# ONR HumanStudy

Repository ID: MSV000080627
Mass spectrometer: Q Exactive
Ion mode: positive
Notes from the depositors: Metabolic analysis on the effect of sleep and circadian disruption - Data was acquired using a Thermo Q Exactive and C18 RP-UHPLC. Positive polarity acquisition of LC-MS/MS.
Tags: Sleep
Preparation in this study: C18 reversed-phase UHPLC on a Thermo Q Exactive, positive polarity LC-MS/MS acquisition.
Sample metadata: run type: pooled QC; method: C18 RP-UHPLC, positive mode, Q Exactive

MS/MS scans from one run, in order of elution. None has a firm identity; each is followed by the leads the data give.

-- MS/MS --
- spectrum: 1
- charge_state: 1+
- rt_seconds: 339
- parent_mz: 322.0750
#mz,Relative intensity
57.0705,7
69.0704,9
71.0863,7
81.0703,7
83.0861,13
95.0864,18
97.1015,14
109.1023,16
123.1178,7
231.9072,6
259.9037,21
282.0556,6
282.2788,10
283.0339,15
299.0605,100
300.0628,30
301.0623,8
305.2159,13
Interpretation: No formula scored well. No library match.

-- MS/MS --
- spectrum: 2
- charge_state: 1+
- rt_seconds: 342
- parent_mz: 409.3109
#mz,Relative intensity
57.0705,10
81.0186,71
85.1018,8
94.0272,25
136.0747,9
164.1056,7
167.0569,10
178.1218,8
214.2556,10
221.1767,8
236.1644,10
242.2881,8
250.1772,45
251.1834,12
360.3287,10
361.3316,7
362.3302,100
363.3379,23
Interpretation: No formula scored well. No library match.

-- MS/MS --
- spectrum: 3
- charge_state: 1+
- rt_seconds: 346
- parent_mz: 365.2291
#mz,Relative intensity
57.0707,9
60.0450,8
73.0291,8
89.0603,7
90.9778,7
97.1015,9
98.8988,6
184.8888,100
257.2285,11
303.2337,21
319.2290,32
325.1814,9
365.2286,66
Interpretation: No formula scored well. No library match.
